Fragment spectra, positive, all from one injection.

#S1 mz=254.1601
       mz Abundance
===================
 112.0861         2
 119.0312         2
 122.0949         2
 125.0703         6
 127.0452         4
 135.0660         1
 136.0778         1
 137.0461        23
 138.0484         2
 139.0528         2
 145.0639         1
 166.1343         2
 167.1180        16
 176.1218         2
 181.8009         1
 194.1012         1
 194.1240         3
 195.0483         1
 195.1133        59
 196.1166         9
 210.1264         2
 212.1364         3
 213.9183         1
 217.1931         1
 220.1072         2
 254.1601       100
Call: Composition C11H20N5O2+; not identified further. This scan alone may not settle the call. Observed at 0.7 min.

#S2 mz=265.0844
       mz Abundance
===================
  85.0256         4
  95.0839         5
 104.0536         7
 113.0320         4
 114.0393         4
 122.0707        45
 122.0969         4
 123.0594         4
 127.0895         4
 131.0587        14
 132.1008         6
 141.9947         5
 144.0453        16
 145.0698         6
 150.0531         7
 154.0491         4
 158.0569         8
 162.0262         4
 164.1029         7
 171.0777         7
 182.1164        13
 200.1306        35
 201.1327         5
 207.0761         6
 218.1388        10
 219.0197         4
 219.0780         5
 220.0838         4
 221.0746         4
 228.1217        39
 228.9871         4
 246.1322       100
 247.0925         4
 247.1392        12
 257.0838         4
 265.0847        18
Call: Ion formula probably C9H17N2O5S+. This scan alone may not settle the call. Much of the strong signal is not assigned to this ion. Observed at 0.8 min.

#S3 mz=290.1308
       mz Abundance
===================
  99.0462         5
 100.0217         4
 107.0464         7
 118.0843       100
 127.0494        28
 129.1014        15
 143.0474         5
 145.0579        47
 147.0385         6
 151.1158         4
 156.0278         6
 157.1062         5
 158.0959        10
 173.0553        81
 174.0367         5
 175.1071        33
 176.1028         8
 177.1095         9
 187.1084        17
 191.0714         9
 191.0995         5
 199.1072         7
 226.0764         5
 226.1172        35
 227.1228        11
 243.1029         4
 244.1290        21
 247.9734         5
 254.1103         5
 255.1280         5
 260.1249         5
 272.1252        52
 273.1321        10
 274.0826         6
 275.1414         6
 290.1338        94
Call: By mass alone: 158.0959 C11H12N+. Formula: undetermined. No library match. Observed at 0.9 min.

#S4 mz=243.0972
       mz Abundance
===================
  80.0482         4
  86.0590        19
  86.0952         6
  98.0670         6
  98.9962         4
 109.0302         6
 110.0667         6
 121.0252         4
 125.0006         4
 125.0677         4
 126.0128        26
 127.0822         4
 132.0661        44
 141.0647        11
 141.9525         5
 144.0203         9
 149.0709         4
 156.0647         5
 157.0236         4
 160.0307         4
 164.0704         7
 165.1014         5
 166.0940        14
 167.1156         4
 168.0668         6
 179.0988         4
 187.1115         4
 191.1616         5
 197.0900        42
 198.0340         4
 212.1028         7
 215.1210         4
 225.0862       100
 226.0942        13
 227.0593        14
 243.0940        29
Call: Precursor loses H2O to 225.0862, CH2O2 to 197.0900. Ion C10H15N2O5+, likely [M+H]+ of C10H14N2O5; structure open. This scan alone may not settle the call. Observed at 0.9 min.

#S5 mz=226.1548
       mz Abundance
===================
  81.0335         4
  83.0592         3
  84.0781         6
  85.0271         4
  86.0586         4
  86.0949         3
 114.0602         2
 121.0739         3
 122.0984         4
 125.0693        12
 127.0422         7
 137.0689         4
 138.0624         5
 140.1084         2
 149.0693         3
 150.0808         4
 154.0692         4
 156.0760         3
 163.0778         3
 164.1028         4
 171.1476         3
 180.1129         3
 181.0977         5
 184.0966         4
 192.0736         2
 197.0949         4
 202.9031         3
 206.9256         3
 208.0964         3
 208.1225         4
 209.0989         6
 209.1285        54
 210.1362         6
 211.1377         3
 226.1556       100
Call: Precursor loses NH3 to 209.1285. By mass alone: 85.0271 C4H5O2+, 83.0592 C4H7N2+, 81.0335 C5H5O+. Tentative formulas, best first: C11H20N3O2+, score 0.50. If right, neutral C11H19N3O2, [M+H]+. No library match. Observed at 0.9 min.

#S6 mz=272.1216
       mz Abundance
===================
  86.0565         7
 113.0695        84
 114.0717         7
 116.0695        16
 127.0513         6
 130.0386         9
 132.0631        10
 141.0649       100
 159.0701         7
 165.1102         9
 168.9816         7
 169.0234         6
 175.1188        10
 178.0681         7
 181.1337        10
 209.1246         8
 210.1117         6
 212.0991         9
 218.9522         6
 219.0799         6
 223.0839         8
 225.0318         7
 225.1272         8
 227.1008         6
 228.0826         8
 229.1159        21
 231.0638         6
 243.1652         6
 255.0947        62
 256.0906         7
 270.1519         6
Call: Precursor loses NH3 to 255.0947, HNCO to 229.1159. Main product ions: 256.0906 C10H14N3O5+, 229.1159 C10H17N2O4+, 141.0649 C6H9N2O2+, 130.0386 C7H4N3+, 116.0695 C5H10NO2+, 113.0695 C5H9N2O+. Ion formula probably C11H18N3O5+. Observed at 1.0 min.

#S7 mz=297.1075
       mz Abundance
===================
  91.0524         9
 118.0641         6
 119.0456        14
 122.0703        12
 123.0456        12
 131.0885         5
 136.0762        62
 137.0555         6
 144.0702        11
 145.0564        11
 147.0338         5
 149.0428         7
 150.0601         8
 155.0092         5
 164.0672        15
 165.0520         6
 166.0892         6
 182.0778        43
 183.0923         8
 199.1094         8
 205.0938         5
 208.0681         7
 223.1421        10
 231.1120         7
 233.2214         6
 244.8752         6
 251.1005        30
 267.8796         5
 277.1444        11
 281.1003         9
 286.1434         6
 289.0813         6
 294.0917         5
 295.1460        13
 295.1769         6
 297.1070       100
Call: Precursor loses CH2O2 to 251.1005. Fragments: 251.1005 C12H15N2O4+, 149.0428 C5H9O5+, 118.0641 C8H8N+. Ion C13H17N2O6+, likely [M+H]+ of C13H16N2O6; structure open. Observed at 1.0 min.

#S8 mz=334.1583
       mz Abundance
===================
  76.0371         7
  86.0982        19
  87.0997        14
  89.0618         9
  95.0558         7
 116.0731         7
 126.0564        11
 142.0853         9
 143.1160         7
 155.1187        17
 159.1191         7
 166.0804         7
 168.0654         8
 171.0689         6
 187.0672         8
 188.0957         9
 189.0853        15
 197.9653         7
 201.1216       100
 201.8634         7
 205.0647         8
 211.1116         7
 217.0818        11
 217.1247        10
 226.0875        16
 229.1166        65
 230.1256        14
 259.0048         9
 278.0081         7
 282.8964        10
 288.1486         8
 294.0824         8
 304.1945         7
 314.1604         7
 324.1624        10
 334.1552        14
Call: Ion formula probably C13H24N3O7+. This scan alone may not settle the call. Observed at 1.1 min.
Structure candidates for C13H23N3O7 [M+H]+, most likely first: Ile-Asp-Ser, CCC(C)C(N)C(=O)NC(CC(=O)O)C(=O)NC(CO)C(=O)O (9%) | Leu-Asp-Ser, CC(C)CC(N)C(=O)NC(CC(=O)O)C(=O)NC(CO)C(=O)O (6%) | Asp-Ile-Ser, CCC(C)C(NC(=O)C(N)CC(=O)O)C(=O)NC(CO)C(=O)O (5%) | Asp-Leu-Ser, CC(C)CC(NC(=O)C(N)CC(=O)O)C(=O)NC(CO)C(=O)O (4%) | Ser-Leu-Asp, CC(C)CC(NC(=O)C(N)CO)C(=O)NC(CC(=O)O)C(=O)O (3%) | something else (73%)

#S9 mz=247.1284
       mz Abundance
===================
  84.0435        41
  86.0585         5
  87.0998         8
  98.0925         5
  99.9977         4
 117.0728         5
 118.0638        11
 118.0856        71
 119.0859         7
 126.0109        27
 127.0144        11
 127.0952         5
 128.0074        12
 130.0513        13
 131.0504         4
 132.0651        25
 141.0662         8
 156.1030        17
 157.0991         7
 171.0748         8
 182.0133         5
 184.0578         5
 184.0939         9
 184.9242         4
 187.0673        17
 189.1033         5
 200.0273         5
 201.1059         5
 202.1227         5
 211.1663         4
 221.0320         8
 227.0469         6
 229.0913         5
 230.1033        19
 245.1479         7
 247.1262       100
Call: Precursor loses C5H7NO3 to 118.0856. Ion C10H19N2O5+, likely [M+H]+ of C10H18N2O5; structure open. Likely class: Carboxylic acids and derivatives. Observed at 1.1 min.
Structure candidates for C10H18N2O5 [M+H]+, most likely first: gamma-glutamylvaline, CC(C)C(NC(=O)CCC(N)C(=O)O)C(=O)O (30%) | 2-amino-5-[[(1S)-1-carboxybutyl]amino]-5-oxopentanoic acid, CCCC(NC(=O)CCC(N)C(=O)O)C(=O)O (23%) | something else (47%)

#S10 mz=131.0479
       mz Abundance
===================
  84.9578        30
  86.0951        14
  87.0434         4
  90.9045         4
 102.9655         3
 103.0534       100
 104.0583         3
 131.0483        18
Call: Precursor loses CO to 103.0534. By mass alone: 103.0534 C8H7+. Formula: undetermined. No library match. Observed at 1.1 min.

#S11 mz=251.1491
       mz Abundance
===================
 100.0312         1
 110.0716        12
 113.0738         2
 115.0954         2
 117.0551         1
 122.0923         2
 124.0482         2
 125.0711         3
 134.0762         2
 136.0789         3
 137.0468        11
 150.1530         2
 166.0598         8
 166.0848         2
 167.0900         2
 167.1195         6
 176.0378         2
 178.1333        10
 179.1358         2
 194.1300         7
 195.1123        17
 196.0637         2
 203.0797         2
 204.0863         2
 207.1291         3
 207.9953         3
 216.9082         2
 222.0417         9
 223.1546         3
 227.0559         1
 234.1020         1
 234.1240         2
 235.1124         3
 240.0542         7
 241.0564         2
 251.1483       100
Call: Ion C12H19N4O2+, likely [M+H]+ of C12H18N4O2; structure open. Likely class: Carboxylic acids and derivatives. This scan alone may not settle the call. Observed at 1.2 min.
Structure candidates for C12H18N4O2 [M+H]+, most likely first: Cyclo(histidyl-leucyl), CC(C)CC1NC(=O)C(Cc2cnc[nH]2)NC1=O (30%) | something else (70%)

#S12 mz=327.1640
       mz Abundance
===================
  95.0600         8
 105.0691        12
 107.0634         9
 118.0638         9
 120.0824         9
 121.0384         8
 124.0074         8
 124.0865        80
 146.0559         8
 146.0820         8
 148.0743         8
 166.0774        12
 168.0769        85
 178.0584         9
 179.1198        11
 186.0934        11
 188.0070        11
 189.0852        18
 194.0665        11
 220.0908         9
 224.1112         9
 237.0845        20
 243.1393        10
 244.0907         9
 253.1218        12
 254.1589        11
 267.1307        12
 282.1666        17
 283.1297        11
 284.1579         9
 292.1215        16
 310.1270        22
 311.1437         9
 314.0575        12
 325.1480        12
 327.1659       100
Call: Precursor loses HNCO to 284.1579. By mass alone: 118.0638 C8H8N+, 105.0691 C8H9+, 95.0600 C5H7N2+. Formula: undetermined. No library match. Observed at 1.2 min.

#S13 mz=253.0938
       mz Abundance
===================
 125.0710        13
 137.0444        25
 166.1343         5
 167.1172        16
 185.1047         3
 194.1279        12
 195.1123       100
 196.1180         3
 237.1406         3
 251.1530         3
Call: Ion formula probably C10H13N4O4+. This scan alone may not settle the call. Much of the strong signal is not assigned to this ion. Observed at 1.2 min.

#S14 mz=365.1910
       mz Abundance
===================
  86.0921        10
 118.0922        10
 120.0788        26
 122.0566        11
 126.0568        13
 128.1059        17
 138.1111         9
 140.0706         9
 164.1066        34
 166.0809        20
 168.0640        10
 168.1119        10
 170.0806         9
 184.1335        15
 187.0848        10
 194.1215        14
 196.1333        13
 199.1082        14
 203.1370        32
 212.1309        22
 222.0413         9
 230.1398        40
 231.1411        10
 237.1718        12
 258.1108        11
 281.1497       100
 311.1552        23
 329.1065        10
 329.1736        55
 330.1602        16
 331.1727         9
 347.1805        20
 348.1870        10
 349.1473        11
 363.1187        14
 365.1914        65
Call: Precursor loses H2O to 347.1805, C6H10O5 to 203.1370. Ion formula probably C15H29N2O8+. Observed at 1.3 min.

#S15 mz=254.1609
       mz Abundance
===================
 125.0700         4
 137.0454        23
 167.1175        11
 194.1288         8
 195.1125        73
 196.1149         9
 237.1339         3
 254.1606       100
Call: Tentatively Verpacamide A, NC(N)=NCCCC1NC(=O)C2CCCN2C1=O or a related isomer (C11H19N5O2, [M+H]+). Likely class: Carboxylic acids and derivatives. Observed at 1.3 min.
Structure candidates for C11H19N5O2 [M+H]+, most likely first: Verpacamide A, NC(N)=NCCCC1NC(=O)C2CCCN2C1=O (51%) | something else (49%)

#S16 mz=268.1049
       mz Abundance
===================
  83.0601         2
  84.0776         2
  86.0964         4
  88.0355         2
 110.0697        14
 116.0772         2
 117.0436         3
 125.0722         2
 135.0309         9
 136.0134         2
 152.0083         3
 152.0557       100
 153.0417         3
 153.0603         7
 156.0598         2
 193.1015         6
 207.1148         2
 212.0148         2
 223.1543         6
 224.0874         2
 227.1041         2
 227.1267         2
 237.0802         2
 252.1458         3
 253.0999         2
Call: Ion C10H14N5O4+, likely [M+H]+ of C10H13N5O4; structure open. Observed at 1.3 min.

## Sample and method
Organism: Homo sapiens
MS platform: maXis impact HD
Method: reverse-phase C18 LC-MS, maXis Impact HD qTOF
Extract: 90% ethanol-water
Material: stool (fecal swab)
Study: American Gut Phase 1 - Metabolomics
Keywords: human, stool, fecal, metabolome
